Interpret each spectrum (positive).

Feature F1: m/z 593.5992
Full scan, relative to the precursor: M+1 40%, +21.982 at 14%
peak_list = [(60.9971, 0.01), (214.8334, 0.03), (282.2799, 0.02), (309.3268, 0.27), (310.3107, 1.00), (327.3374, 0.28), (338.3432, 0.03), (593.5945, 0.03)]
Likely CCCCCCCCCCCCCCCCCC(=O)NCCNC(=O)CCCCCCCCCCCCCCCCC or a close isomer (C38H76N2O2, [M+H]+). Class: Fatty Acyls. tR 12.0 min.
Ranked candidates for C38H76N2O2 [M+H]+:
- CCCCCCCCCCCCCCCCCC(=O)NCCNC(=O)CCCCCCCCCCCCCCCCC 0.75
- other 0.25
Assigned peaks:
- 309.3268 = C20H41N2+
- 310.3107 = C20H40NO+
- 327.3374 = C20H43N2O+
- 593.5945 = C38H77N2O2+ precursor

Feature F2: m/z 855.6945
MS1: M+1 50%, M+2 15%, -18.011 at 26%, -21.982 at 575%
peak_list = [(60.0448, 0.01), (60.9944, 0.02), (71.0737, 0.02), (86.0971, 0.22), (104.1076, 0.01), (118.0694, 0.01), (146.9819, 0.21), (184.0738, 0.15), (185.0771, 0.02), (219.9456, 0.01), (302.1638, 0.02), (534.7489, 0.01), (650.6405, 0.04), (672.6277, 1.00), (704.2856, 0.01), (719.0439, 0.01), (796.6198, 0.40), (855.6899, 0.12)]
Likely the lipid SM 42:0;O3 (C47H97N2O7P, [M+Na]+). This ion alone may not settle the call. tR 12.0 min.
Assigned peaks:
- 86.0971 = C5H12N+
- 146.9819 = C2H5NaO4P+
- 672.6277 = C42H83NNaO3+
- 796.6198 = C44H88NNaO7P+ (loss of C3H9N)
- 855.6899 = C47H97N2NaO7P+ precursor

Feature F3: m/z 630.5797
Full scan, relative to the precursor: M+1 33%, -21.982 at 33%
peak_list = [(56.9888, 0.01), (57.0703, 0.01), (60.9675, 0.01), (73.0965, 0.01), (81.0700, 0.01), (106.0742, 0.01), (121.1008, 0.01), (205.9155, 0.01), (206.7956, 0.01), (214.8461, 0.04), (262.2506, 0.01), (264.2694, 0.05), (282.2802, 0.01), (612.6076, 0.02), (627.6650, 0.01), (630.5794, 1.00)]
Composition C39H77NNaO3+; not identified further. This ion alone may not settle the call. tR 12.1 min.

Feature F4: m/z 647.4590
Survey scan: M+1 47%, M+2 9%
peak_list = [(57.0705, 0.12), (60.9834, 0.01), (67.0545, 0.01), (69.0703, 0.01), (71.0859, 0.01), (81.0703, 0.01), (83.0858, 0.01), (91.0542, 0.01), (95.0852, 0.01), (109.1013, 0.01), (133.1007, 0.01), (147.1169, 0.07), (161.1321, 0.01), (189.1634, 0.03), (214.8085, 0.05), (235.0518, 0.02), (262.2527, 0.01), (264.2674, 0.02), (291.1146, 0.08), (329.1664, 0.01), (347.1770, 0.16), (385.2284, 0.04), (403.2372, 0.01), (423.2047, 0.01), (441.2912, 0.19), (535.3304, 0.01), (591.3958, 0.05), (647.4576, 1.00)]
C42H64O3P+; most likely C42H63O3P as [M+H]+. No structure assigned. Class: Benzene and substituted derivatives. tR 12.1 min.
Ranked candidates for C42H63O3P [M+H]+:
- Irgafos 168, CC(C)(C)c1ccc(OP(Oc2ccc(C(C)(C)C)cc2C(C)(C)C)Oc2ccc(C(C)(C)C)cc2C(C)(C)C)c(C(C)(C)C)c1 0.30
- tris(3,5-ditert-butylphenyl) phosphite, CC(C)(C)c1cc(OP(Oc2cc(C(C)(C)C)cc(C(C)(C)C)c2)Oc2cc(C(C)(C)C)cc(C(C)(C)C)c2)cc(C(C)(C)C)c1 0.07
- other 0.63
Assigned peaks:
- 57.0705 = C4H9+
- 67.0545 = C5H7+
- 71.0859 = C5H11+
- 81.0703 = C6H9+
- 95.0852 = C7H11+
- 109.1013 = C8H13+
- 133.1007 = C10H13+
- 147.1169 = C11H15+
- 235.0518 = C12H12O3P+
- 291.1146 = C16H20O3P+
- 347.1770 = C20H28O3P+
- 591.3958 = C38H56O3P+ (loss of C4H8)
- 647.4576 = C42H64O3P+ precursor

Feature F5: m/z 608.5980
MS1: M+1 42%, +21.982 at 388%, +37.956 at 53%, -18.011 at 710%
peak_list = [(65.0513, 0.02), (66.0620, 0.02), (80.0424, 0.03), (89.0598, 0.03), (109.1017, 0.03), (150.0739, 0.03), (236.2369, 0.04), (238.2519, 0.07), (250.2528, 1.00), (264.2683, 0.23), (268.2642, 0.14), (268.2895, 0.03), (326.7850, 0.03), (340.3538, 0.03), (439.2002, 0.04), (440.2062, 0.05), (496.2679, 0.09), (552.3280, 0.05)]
A weak lead: Cer 39:1;O2, C39H77NO3, [M+H]+. This ion alone may not settle the call. tR 12.2 min.
Assigned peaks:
- 250.2528 = C17H32N+
- 264.2683 = C18H34N+
- 268.2642 = C17H34NO+

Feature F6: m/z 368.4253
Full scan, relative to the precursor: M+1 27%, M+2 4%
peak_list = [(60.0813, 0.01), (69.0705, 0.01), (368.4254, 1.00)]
Composition C25H54N+; not identified further. Class: Organonitrogen compounds. This scan alone may not settle the call. tR 12.2 min.
Ranked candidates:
- methyltrioctylammonium, CCCCCCCC[N+](C)(CCCCCCCC)CCCCCCCC as [M]+ 0.25
- docosyl(trimethyl)azanium, CCCCCCCCCCCCCCCCCCCCCC[N+](C)(C)C as [M]+ 0.12
- N,3-diethyl-N-methylicosan-3-amine, CCCCCCCCCCCCCCCCCC(CC)(CC)N(C)CC as [M+H]+ 0.04
- other 0.59
Assigned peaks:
- 60.0813 = C3H10N+
- 69.0705 = C5H9+
- 368.4254 = C25H54N+ precursor

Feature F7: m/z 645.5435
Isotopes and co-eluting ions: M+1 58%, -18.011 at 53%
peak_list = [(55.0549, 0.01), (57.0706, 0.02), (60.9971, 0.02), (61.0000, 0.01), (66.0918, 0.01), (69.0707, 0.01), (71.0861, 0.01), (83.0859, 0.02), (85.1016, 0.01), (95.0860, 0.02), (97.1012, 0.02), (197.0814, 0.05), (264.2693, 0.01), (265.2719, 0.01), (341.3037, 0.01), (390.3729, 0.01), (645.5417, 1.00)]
Ion formula probably C39H74NaO5+. tR 12.2 min.
Assigned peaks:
- 55.0549 = C4H7+
- 57.0706 = C4H9+
- 69.0707 = C5H9+
- 71.0861 = C5H11+
- 83.0859 = C6H11+
- 85.1016 = C6H13+
- 95.0860 = C7H11+
- 97.1012 = C7H13+
- 197.0814 = C10H13O4+
- 645.5417 = C39H74NaO5+ precursor

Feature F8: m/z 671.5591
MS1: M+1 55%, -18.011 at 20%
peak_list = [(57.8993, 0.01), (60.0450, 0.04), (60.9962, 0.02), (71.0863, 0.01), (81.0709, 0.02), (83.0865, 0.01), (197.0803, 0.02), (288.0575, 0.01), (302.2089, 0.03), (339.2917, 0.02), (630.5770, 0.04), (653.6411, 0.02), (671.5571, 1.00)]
Composition C41H76NaO5+; not identified further. This ion alone may not settle the call. tR 12.2 min.

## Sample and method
Sample origin: Mus musculus
Mass spectrometer: Thermo Q Exactive HF-X Orbitrap
Run details: method: reversed phase C18 lipidomics, positive/negative switching; genotype: wild type; strain: C57BL/6J; extract: water/methanol/MTBE liquid-liquid partition; material: liver; experimental factor(s): p53 +/+
Dataset: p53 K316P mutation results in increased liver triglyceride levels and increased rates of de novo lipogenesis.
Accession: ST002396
